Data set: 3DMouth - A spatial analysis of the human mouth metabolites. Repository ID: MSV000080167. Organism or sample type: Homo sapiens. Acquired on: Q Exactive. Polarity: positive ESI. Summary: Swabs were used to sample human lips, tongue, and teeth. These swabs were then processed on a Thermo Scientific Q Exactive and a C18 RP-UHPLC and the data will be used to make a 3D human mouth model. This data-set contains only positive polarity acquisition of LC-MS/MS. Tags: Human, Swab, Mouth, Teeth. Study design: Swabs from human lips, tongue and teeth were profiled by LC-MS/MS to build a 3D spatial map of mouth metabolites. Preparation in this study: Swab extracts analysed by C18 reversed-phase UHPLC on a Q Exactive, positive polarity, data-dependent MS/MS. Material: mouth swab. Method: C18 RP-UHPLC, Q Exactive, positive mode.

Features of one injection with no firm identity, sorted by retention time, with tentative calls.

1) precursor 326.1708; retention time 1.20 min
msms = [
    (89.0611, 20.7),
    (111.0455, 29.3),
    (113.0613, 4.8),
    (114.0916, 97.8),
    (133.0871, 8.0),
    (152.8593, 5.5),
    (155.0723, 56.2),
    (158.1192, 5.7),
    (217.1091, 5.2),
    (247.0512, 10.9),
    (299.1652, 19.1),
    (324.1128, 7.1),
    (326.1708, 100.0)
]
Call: Candidate ion formulas, none certain: C15H24N3O5+ 0.52. If right, neutral C15H23N3O5, [M+H]+. Under C15H24N3O5+: fragments: 217.1091 C10H17O5+, 158.1192 C8H16NO2+, 133.0871 C6H13O3+, 114.0916 C6H12NO+, 111.0455 C6H7O2+, 89.0611 C4H9O2+.

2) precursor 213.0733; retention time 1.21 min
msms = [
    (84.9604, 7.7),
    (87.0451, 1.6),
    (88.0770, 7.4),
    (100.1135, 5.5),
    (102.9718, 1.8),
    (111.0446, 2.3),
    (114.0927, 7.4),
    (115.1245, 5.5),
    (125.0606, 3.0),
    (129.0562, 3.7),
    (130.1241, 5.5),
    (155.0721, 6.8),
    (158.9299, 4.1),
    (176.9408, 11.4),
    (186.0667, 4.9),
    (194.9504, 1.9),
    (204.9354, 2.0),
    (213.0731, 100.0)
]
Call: Ion formula probably C8H14NaO5+. A better scan would help confirm this.

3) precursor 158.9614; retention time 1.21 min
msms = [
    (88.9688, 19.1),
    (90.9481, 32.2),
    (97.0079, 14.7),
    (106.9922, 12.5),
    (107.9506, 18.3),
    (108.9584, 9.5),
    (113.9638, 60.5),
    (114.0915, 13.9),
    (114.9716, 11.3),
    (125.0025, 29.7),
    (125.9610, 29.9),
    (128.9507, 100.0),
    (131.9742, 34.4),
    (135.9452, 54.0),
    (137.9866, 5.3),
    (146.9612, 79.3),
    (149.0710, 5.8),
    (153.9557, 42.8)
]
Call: Likely inorganic or metal-containing ion.

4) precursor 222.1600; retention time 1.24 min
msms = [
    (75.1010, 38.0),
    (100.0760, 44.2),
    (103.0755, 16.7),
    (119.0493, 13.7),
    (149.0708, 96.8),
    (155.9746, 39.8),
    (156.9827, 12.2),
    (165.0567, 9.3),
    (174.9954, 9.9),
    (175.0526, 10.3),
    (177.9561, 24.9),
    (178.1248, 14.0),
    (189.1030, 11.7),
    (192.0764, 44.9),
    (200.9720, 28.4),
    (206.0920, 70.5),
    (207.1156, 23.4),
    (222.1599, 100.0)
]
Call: Ion C12H20N3O+, likely [M+H]+ of C12H19N3O; structure open. Much of the strong signal is not assigned to this ion.

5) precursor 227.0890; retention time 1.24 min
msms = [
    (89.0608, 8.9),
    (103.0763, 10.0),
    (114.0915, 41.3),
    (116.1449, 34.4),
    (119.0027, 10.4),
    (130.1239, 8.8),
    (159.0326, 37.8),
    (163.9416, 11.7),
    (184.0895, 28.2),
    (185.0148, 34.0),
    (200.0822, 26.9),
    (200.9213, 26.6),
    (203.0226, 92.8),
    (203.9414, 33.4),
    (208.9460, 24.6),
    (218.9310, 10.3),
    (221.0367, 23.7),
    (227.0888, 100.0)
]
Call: Likely inorganic or metal-containing ion. A better scan would help confirm this.

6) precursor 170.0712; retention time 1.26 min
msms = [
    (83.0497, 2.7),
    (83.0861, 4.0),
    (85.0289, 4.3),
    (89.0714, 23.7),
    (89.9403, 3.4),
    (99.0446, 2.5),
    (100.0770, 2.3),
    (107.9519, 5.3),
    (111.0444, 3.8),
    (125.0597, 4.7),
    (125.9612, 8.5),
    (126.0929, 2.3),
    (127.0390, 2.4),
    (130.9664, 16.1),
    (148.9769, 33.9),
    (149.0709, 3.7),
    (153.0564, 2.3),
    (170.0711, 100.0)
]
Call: Small ions: 100.0770 C5H10NO+, 89.0714 C3H9N2O+.

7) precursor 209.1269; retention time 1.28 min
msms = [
    (89.0602, 19.0),
    (103.0757, 35.1, "C5H11O2+ (loss of C6H6N2)"),
    (114.0927, 8.2, "C6H12NO+ (loss of C5H5NO)"),
    (149.0708, 60.5, "C8H9N2O+ (loss of C3H8O)"),
    (149.1092, 37.9),
    (150.0746, 8.7),
    (150.0915, 19.8, "C9H12NO+ (loss of C2H5NO)"),
    (164.0942, 9.5),
    (165.1021, 12.3, "C9H13N2O+ (loss of C2H4O)"),
    (173.0809, 10.4),
    (185.9302, 10.4),
    (191.0813, 100.0),
    (191.1176, 84.6, "C11H15N2O+ (loss of H2O)"),
    (192.0867, 25.3),
    (192.1237, 10.2),
    (193.1000, 8.1),
    (200.9219, 9.2),
    (203.9381, 34.8)
]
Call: Ion formula probably C11H17N2O2+.

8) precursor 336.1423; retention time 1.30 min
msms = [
    (88.0766, 1.6, "C4H10NO+"),
    (92.0761, 1.8),
    (114.0923, 5.8, "C6H12NO+"),
    (114.1286, 2.3),
    (118.9291, 1.5),
    (130.1603, 2.7),
    (184.1722, 6.3),
    (214.0613, 8.5, "C11H8N3O2+ (loss of C5H11N2Na)"),
    (295.1982, 1.6),
    (319.1196, 2.1, "C16H16N4NaO2+ (loss of NH3)"),
    (336.1416, 100.0, "C16H19N5NaO2+ (precursor)")
]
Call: Ion formula probably C16H19N5NaO2+. A better scan would help confirm this.

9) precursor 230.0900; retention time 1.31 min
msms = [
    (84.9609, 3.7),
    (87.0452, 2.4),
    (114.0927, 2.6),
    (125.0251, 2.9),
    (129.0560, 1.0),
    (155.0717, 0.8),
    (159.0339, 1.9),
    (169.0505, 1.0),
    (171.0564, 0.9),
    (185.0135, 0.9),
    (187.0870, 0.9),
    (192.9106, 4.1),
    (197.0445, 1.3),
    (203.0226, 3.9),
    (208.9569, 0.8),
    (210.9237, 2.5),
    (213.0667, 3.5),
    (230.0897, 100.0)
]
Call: Ion formula probably C10H13N3NaO2+. This ion alone may not settle the call.

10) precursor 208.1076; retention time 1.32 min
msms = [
    (89.0611, 10.1),
    (103.0756, 15.1, "C5H11O2+ (loss of C5H3N3)"),
    (133.0874, 2.7),
    (147.0552, 6.1, "C8H7N2O+ (loss of C2H7NO)"),
    (149.0605, 7.3, "C9H9O2+ (loss of CH5N3)"),
    (149.0707, 53.9, "C8H9N2O+ (loss of C2H5NO)"),
    (149.1071, 8.1, "C9H13N2+ (loss of CHNO2)"),
    (150.0747, 5.9),
    (150.0931, 2.9),
    (173.0810, 8.8),
    (184.9693, 6.3),
    (185.9305, 5.4),
    (191.0463, 2.7),
    (191.0576, 2.8),
    (191.0812, 100.0, "C10H11N2O2+ (loss of NH3)"),
    (191.1205, 16.6),
    (192.0868, 11.9),
    (203.9381, 18.0)
]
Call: Ion formula probably C10H14N3O2+.

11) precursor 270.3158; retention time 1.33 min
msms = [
    (100.1124, 1.7),
    (114.0915, 6.2),
    (114.1278, 3.5, "C7H16N+ (loss of C11H24)"),
    (123.0919, 14.2),
    (156.1746, 74.6, "C10H22N+ (loss of C8H18)"),
    (157.1781, 10.9),
    (186.2215, 9.0, "C12H28N+ (loss of C6H12)"),
    (187.2252, 1.6),
    (192.9105, 1.5),
    (203.0224, 2.5),
    (209.0282, 1.6),
    (247.0489, 3.4),
    (270.3151, 100.0, "C18H40N+ (precursor)")
]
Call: Ion formula probably C18H40N+.
Ranked candidates for C18H40N [M]+: dihexyl(dipropyl)azanium, CCCCCC[N+](CCC)(CCC)CCCCCC (0.27); other (0.73)

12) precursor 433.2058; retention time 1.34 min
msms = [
    (83.0505, 9.0, "C5H7O+"),
    (111.0445, 15.3, "C6H7O2+"),
    (114.0927, 4.2),
    (127.0765, 2.8),
    (129.0562, 2.4),
    (155.0702, 100.0),
    (156.0752, 4.9),
    (173.0806, 21.7, "C8H13O4+"),
    (217.1107, 16.1),
    (220.2731, 2.4),
    (241.1550, 3.4),
    (244.1448, 3.9),
    (262.0154, 3.7),
    (263.0239, 2.8),
    (297.6790, 2.4),
    (306.0440, 3.1),
    (389.1865, 8.9),
    (433.2062, 39.8, "C20H33O10+ (precursor)")
]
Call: [2M+H]+ of C10H16O5; best candidate, uncertain: Lactone G (AA-DEG), O=C1CCCCC(=O)OCCOCCO1. This ion alone may not settle the call.

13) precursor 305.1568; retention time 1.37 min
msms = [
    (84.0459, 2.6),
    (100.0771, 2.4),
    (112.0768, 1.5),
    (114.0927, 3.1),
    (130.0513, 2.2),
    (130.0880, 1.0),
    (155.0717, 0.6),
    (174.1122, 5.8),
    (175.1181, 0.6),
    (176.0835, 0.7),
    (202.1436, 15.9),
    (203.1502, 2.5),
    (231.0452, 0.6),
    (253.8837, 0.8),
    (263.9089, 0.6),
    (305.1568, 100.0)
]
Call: Ion formula probably C12H26NaO7+. A better scan would help confirm this.

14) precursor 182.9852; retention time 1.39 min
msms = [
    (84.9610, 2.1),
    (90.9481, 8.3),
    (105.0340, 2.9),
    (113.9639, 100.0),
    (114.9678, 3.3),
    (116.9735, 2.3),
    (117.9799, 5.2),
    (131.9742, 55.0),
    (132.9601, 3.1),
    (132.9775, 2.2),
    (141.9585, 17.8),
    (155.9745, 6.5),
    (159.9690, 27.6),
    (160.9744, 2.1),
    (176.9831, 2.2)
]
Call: Likely inorganic or metal-containing ion.

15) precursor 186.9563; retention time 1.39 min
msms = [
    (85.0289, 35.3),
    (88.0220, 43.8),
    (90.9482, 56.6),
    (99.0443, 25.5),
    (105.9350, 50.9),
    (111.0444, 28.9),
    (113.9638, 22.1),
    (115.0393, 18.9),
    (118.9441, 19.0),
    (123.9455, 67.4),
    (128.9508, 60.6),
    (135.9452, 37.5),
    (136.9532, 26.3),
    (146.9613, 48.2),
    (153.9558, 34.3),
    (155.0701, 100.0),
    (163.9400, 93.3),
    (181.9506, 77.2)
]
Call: Likely inorganic or metal-containing ion. A better scan would help confirm this.

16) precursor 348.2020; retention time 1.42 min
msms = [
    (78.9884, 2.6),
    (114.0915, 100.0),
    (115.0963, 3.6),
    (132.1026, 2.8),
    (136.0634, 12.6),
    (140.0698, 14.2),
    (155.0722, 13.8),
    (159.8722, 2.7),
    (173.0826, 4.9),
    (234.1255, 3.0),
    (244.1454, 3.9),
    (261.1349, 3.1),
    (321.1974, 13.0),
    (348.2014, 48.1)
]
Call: Not annotated.

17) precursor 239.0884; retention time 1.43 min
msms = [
    (84.9608, 4.6),
    (87.0452, 4.0, "C4H7O2+ (loss of C6H9NaO3)"),
    (89.0551, 4.2),
    (89.0601, 29.2, "C4H9O2+ (loss of C6H7NaO3)"),
    (95.0868, 9.4, "C7H11+ (loss of C3H5NaO5)"),
    (100.0766, 3.8),
    (103.0405, 12.5, "C4H7O3+ (loss of C6H9NaO2)"),
    (103.0756, 56.2, "C5H11O2+ (loss of C5H5NaO3)"),
    (114.0928, 21.7),
    (125.0168, 29.8),
    (133.0875, 10.7, "C6H13O3+ (loss of C4H3NaO2)"),
    (149.0709, 18.0),
    (165.1137, 6.3),
    (191.0836, 3.9),
    (194.9432, 17.5),
    (217.0170, 5.6),
    (217.9619, 12.6),
    (239.0887, 100.0, "C10H16NaO5+ (precursor)")
]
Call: [M+Na]+ of C10H16O5, probably Lactone G (AA-DEG), O=C1CCCCC(=O)OCCOCCO1. This ion alone may not settle the call.

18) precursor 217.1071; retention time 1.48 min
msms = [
    (83.0497, 13.0, "C5H7O+ (loss of C5H10O4)"),
    (89.0611, 7.8, "C4H9O2+ (loss of C6H8O3)"),
    (101.0601, 12.5, "C5H9O2+ (loss of C5H8O3)"),
    (111.0443, 75.0, "C6H7O2+ (loss of C4H10O3)"),
    (112.0476, 7.6),
    (114.0915, 56.4),
    (127.0755, 6.2, "C7H11O2+ (loss of C3H6O3)"),
    (129.0546, 21.8, "C6H9O3+ (loss of C4H8O2)"),
    (144.1380, 4.3),
    (155.0701, 100.0),
    (156.0757, 10.8),
    (162.1509, 12.3),
    (173.0807, 62.7, "C8H13O4+ (loss of C2H4O)"),
    (174.0840, 7.0),
    (194.9432, 21.8),
    (198.1124, 5.1),
    (199.0990, 7.3),
    (217.1066, 72.3, "C10H17O5+ (precursor)")
]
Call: [M+H]+ of C10H16O5, probably Lactone G (AA-DEG), O=C1CCCCC(=O)OCCOCCO1. Class: Carboxylic acids and derivatives.
Ranked candidates for C10H16O5 [M+H]+: Lactone G (AA-DEG), O=C1CCCCC(=O)OCCOCCO1 (0.75); other (0.25)

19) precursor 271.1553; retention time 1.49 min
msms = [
    (106.0654, 3.8),
    (108.0685, 5.9),
    (114.0915, 3.5),
    (123.0918, 100.0, "C7H11N2+ (loss of C8H8N2O)"),
    (124.0953, 8.3),
    (137.0711, 2.2),
    (149.0709, 6.0, "C8H9N2O+ (loss of C7H10N2)"),
    (156.1746, 27.3),
    (157.1779, 6.3),
    (186.2217, 2.4),
    (271.1551, 9.7, "C15H19N4O+ (precursor)")
]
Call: Ion C15H19N4O+, likely [M+H]+ of C15H18N4O; structure open.
Ranked candidates for C15H18N4O [M+H]+: 1,3-bis(5-amino-2-methylphenyl)urea, Cc1ccc(N)cc1NC(=O)Nc1cc(N)ccc1C (0.45); 1,3-bis(3-amino-4-methylphenyl)urea, Cc1ccc(NC(=O)Nc2ccc(C)c(N)c2)cc1N (0.05); 1,3-bis(3-amino-2-methylphenyl)urea, Cc1c(N)cccc1NC(=O)Nc1cccc(N)c1C (0.03); other (0.47)

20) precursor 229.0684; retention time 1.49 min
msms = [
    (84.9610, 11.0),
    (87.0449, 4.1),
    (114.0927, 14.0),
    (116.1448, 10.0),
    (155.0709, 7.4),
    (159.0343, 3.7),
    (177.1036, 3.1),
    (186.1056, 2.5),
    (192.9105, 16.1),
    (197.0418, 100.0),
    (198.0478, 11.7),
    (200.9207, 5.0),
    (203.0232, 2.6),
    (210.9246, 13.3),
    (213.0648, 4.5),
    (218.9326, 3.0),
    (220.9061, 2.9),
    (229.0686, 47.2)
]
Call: Losses from the precursor: CH4O to 197.0418.

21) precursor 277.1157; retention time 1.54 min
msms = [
    (87.0452, 4.1, "C4H7O2+ (loss of C8H11N2NaO2)"),
    (88.0768, 5.4, "C4H10NO+ (loss of C8H8NNaO3)"),
    (100.0767, 8.5, "C5H10NO+ (loss of C7H8NNaO3)"),
    (102.0927, 15.2, "C5H12NO+ (loss of C7H6NNaO3)"),
    (114.0928, 24.2, "C6H12NO+ (loss of C6H6NNaO3)"),
    (130.0876, 8.8, "C6H12NO2+ (loss of C6H6NNaO2)"),
    (140.1440, 4.0, "C9H18N+ (loss of C3NNaO4)"),
    (145.1349, 5.7),
    (149.0232, 36.6, "C8H5O3+ (loss of C4H13N2NaO)"),
    (155.0718, 4.8),
    (158.1194, 13.4),
    (173.0824, 7.8, "C8H13O4+ (loss of C4H5N2Na)"),
    (213.9257, 14.1),
    (244.0750, 10.6),
    (253.8835, 5.1),
    (254.9140, 5.1),
    (261.1021, 4.5),
    (277.1157, 100.0, "C12H18N2NaO4+ (precursor)")
]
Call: [M+Na]+ of C12H18N2O4; a weak lead is Cc1ccc(NC(=O)OCCOCCO)cc1N or something close to it. Class: Benzene and substituted derivatives. This ion alone may not settle the call.

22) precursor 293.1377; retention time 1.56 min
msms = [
    (114.0915, 36.2, "C6H12NO+ (loss of C9H6N3Na)"),
    (115.0963, 3.2),
    (123.0932, 8.1, "C7H11N2+ (loss of C8H7N2NaO)"),
    (149.0709, 6.7, "C8H9N2O+ (loss of C7H9N2Na)"),
    (149.1092, 3.6),
    (158.1174, 16.8),
    (159.1230, 1.2),
    (167.1200, 4.7),
    (193.0972, 5.8),
    (219.0778, 1.7),
    (231.1532, 0.9),
    (241.1363, 0.9),
    (245.1881, 0.9),
    (249.1625, 1.1),
    (259.1439, 4.5),
    (276.1000, 1.0),
    (277.1541, 6.9),
    (293.1367, 100.0, "C15H18N4NaO+ (precursor)")
]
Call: Ion C15H18N4NaO+, likely [M+Na]+ of C15H18N4O; structure open. This ion alone may not settle the call.

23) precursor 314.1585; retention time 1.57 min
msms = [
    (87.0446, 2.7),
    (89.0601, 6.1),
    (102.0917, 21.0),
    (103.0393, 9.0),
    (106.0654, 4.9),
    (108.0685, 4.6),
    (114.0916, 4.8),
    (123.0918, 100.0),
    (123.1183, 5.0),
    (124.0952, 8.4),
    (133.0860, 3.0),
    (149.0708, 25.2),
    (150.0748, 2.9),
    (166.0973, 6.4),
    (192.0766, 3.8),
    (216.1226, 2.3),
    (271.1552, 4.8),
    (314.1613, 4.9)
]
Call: Ion formula probably C15H24NO6+. The call may need more than this one scan. Much of the strong signal is not assigned to this ion.

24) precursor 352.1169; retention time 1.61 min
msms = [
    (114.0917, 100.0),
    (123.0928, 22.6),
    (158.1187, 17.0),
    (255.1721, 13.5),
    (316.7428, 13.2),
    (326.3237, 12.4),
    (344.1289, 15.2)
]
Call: Small ions: 158.1187 C8H16NO2+, 123.0928 C7H11N2+.

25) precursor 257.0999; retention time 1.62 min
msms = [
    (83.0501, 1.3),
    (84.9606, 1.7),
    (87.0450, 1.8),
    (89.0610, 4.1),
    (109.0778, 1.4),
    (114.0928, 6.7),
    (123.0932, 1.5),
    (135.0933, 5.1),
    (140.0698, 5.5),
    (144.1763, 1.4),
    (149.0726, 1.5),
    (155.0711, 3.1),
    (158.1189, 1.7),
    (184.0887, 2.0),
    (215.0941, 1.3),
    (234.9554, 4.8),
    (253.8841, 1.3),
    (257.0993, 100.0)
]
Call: Small ions: 89.0610 C4H9O2+, 87.0450 C4H7O2+, 83.0501 C5H7O+. Often a marker: 89.0610 (polyethylene glycol unit); isomers are possible.
